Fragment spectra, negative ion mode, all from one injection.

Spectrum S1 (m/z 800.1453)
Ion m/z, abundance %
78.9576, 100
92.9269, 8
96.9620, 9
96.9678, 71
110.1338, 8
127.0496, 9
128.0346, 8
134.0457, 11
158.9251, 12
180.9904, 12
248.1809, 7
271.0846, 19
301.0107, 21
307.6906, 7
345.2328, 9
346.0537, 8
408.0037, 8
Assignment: No confident formula. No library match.

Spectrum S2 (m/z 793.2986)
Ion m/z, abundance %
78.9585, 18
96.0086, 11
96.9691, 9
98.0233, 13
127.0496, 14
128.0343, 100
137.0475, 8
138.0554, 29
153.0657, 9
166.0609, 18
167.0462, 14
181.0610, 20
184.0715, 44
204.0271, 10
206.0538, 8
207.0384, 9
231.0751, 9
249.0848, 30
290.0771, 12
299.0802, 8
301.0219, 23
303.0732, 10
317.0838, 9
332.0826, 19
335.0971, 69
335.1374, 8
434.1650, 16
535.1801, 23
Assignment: No confident formula. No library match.

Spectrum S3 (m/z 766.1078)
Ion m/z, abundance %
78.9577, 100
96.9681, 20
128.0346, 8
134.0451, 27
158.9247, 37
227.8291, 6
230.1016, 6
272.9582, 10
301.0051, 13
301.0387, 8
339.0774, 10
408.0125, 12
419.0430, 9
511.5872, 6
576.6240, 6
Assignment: Main product ions: 134.0451 C4H8NO4-, 78.9577 O3P-. Likely Coenzyme a, CC(C)(COP(=O)(O)OP(=O)(O)OCC1OC(n2cnc3c(N)ncnc32)C(O)C1OP(=O)(O)O)C(O)C(=O)NCCC(=O)NCCS or a close isomer (C21H36N7O16P3S, [M-H]-).
Structure candidates for C21H36N7O16P3S [M-H]-, most likely first: Coenzyme a, CC(C)(COP(=O)(O)OP(=O)(O)OCC1OC(n2cnc3c(N)ncnc32)C(O)C1OP(=O)(O)O)C(O)C(=O)NCCC(=O)NCCS 29%; CC(C)(COP(=O)(O)OP(=O)(O)OCC1OC(n2cnc3c(N)ncnc32)C(OP(=O)(O)O)C1O)C(O)C(=O)NCCC(=O)NCCS 9%; other 62%

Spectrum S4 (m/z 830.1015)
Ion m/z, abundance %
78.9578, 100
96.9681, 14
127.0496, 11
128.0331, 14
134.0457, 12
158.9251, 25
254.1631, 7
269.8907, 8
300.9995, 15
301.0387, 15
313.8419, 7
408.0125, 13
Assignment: Likely Acetyl-CoA, CC(=O)SCCNC(=O)CCNC(=O)C(O)C(C)(C)COP(=O)(O)OP(=O)(O)OCC1OC(n2cnc3c(N)ncnc32)C(O)C1OP(=O)(O)O or a close isomer (C23H38N7O17P3S, [M+Na-2H]-). This ion alone may not settle the call.

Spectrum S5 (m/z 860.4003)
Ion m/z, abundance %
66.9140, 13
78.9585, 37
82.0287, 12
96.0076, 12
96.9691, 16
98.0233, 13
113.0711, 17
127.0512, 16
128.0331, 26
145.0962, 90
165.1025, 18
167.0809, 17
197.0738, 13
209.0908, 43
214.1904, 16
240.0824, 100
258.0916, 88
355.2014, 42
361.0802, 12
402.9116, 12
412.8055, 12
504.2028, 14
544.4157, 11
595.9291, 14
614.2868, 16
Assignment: No confident formula. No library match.

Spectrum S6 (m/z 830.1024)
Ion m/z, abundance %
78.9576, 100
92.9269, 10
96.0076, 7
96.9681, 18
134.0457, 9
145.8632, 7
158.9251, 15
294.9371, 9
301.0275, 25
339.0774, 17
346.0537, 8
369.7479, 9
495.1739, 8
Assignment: Likely Acetyl-CoA, CC(=O)SCCNC(=O)CCNC(=O)C(O)C(C)(C)COP(=O)(O)OP(=O)(O)OCC1OC(n2cnc3c(N)ncnc32)C(O)C1OP(=O)(O)O or a close isomer (C23H38N7O17P3S, [M+Na-2H]-). This ion alone may not settle the call.

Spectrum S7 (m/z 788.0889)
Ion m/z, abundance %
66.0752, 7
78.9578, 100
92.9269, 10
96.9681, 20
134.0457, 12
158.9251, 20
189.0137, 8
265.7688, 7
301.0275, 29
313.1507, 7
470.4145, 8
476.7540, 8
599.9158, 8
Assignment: Likely Coenzyme a, CC(C)(COP(=O)(O)OP(=O)(O)OCC1OC(n2cnc3c(N)ncnc32)C(O)C1OP(=O)(O)O)C(O)C(=O)NCCC(=O)NCCS or a close isomer (C21H36N7O16P3S, [M+Na-2H]-). Likely class: Purine nucleotides. This ion alone may not settle the call.

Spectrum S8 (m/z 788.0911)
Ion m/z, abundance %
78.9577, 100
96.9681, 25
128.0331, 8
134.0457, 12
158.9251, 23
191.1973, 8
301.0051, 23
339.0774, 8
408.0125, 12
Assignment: [M+Na-2H]- of C21H36N7O16P3S; a weak lead is Coenzyme a, CC(C)(COP(=O)(O)OP(=O)(O)OCC1OC(n2cnc3c(N)ncnc32)C(O)C1OP(=O)(O)O)C(O)C(=O)NCCC(=O)NCCS or something close to it. This ion alone may not settle the call.

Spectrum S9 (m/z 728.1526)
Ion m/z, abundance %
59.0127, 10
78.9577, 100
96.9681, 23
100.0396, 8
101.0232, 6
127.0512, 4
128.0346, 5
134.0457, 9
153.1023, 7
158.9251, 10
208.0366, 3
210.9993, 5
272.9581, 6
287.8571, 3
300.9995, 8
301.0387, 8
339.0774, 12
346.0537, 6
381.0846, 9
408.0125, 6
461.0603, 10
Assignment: Fragment formulas: 153.1023 C8H13N2O-, 101.0232 C4H5O3-, 100.0396 C4H6NO2-, 96.9681 H2O4P-, 78.9577 O3P-, 59.0127 C2H3O2-. [M-H]- of C23H37N7O14P2S; a weak lead is 3'-dephospho-acetyl-coenzyme A, CC(=O)SCCNC(=O)CCNC(=O)C(O)C(C)(C)COP(=O)(O)OP(=O)(O)OCC1OC(n2cnc3c(N)ncnc32)C(O)C1O or something close to it.
Structure candidates for C23H37N7O14P2S [M-H]-, most likely first: 3'-dephospho-acetyl-coenzyme A, CC(=O)SCCNC(=O)CCNC(=O)C(O)C(C)(C)COP(=O)(O)OP(=O)(O)OCC1OC(n2cnc3c(N)ncnc32)C(O)C1O 43%; other 57%

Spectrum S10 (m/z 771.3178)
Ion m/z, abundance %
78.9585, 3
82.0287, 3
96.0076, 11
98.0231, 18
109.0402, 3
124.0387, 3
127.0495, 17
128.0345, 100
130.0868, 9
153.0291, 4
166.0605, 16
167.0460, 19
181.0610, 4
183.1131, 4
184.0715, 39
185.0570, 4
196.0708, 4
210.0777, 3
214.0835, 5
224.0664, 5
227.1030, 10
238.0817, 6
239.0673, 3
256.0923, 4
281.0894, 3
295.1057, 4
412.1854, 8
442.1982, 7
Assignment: No confident formula. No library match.

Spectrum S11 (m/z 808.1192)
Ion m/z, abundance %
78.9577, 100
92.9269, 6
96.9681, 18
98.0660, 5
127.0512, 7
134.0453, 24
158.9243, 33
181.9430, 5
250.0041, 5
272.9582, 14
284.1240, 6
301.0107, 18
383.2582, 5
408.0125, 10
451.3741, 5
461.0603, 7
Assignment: Main product ions: 96.9681 H2O4P-, 78.9577 O3P-. Likely Acetyl-CoA, CC(=O)SCCNC(=O)CCNC(=O)C(O)C(C)(C)COP(=O)(O)OP(=O)(O)OCC1OC(n2cnc3c(N)ncnc32)C(O)C1OP(=O)(O)O or a close isomer (C23H38N7O17P3S, [M-H]-).
Structure candidates for C23H38N7O17P3S [M-H]-, most likely first: Acetyl-CoA, CC(=O)SCCNC(=O)CCNC(=O)C(O)C(C)(C)COP(=O)(O)OP(=O)(O)OCC1OC(n2cnc3c(N)ncnc32)C(O)C1OP(=O)(O)O 27%; CC(C)(COP(=O)(O)OP(=O)(O)OCC1OC(n2cnc3c(N)ncnc32)C(O)C1OP(=O)(O)O)C(O)C(=O)NCCC(=O)NCCSCC=O 4%; CC(=O)SCCNC(=O)CCNC(=O)C(O)C(C)(C)COP(=O)(O)OP(=O)(O)OCC1OC(n2cnc3c(N)ncnc32)C(OP(=O)(O)O)C1O 3%; other 66%

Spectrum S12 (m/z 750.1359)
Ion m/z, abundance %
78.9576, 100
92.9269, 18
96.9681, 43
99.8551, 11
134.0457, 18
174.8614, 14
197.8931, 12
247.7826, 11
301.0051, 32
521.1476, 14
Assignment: [M+Na-2H]- of C23H37N7O14P2S; a weak lead is 3'-dephospho-acetyl-coenzyme A, CC(=O)SCCNC(=O)CCNC(=O)C(O)C(C)(C)COP(=O)(O)OP(=O)(O)OCC1OC(n2cnc3c(N)ncnc32)C(O)C1O or something close to it. This ion alone may not settle the call.

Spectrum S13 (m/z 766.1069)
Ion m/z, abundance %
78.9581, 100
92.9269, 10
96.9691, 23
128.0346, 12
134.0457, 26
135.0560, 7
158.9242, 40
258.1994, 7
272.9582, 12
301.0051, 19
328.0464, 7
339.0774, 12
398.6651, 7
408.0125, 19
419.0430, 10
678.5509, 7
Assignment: Fragments: 128.0346 C5H6NO3-, 96.9691 H2O4P-, 78.9581 O3P-. Likely Coenzyme a, CC(C)(COP(=O)(O)OP(=O)(O)OCC1OC(n2cnc3c(N)ncnc32)C(O)C1OP(=O)(O)O)C(O)C(=O)NCCC(=O)NCCS or a close isomer (C21H36N7O16P3S, [M-H]-).
Structure candidates for C21H36N7O16P3S [M-H]-, most likely first: Coenzyme a, CC(C)(COP(=O)(O)OP(=O)(O)OCC1OC(n2cnc3c(N)ncnc32)C(O)C1OP(=O)(O)O)C(O)C(=O)NCCC(=O)NCCS 29%; CC(C)(COP(=O)(O)OP(=O)(O)OCC1OC(n2cnc3c(N)ncnc32)C(OP(=O)(O)O)C1O)C(O)C(=O)NCCC(=O)NCCS 9%; other 62%

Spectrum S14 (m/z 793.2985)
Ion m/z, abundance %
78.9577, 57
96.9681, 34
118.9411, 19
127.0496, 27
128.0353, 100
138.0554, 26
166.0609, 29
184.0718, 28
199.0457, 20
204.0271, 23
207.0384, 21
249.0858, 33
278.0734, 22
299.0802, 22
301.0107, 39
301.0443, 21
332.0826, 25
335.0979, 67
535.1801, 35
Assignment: No confident formula. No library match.

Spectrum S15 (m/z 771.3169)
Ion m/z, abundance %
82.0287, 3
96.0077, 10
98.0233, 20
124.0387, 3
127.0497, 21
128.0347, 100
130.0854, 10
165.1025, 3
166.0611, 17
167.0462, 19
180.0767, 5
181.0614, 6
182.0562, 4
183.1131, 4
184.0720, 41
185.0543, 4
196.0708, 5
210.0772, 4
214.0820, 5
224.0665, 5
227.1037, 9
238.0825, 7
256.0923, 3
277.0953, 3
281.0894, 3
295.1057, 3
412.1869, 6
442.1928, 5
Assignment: No confident formula. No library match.

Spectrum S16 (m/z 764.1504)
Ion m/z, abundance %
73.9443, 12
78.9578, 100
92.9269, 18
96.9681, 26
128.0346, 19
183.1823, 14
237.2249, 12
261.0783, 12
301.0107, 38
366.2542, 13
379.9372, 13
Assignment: C24H37N7NaO14P2S-; most likely C24H39N7O14P2S as [M+Na-2H]-. No structure assigned. This ion alone may not settle the call.

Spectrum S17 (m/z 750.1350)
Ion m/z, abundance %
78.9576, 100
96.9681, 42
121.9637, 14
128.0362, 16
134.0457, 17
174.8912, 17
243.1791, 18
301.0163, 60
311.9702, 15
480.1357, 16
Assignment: [M+Na-2H]- of C23H37N7O14P2S; a weak lead is 3'-dephospho-acetyl-coenzyme A, CC(=O)SCCNC(=O)CCNC(=O)C(O)C(C)(C)COP(=O)(O)OP(=O)(O)OCC1OC(n2cnc3c(N)ncnc32)C(O)C1O or something close to it. This ion alone may not settle the call.

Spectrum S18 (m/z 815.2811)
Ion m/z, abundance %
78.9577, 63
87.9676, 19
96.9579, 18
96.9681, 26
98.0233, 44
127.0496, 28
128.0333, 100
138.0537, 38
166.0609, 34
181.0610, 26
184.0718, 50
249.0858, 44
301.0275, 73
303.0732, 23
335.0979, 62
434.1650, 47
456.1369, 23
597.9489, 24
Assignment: No confident formula. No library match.

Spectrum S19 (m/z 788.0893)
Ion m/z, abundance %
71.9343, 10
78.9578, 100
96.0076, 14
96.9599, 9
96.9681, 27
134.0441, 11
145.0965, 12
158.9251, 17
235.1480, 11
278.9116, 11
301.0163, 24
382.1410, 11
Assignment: Likely Coenzyme a, CC(C)(COP(=O)(O)OP(=O)(O)OCC1OC(n2cnc3c(N)ncnc32)C(O)C1OP(=O)(O)O)C(O)C(=O)NCCC(=O)NCCS or a close isomer (C21H36N7O16P3S, [M+Na-2H]-). This ion alone may not settle the call.

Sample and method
Study organism: Rattus norvegicus
MS platform: Thermo Q Exactive HF-X Orbitrap
Preparation in this study: Cells washed with PBS, quenched in methanol, extracted with methanol:water 4:1 by freeze-thaw, reconstituted in methanol:water 7:3. HSS T3 reversed-phase UPLC, Q Exactive HF-X, positive and negative ESI, full scan m/z 75-1000 with data-dependent MS2.
Method: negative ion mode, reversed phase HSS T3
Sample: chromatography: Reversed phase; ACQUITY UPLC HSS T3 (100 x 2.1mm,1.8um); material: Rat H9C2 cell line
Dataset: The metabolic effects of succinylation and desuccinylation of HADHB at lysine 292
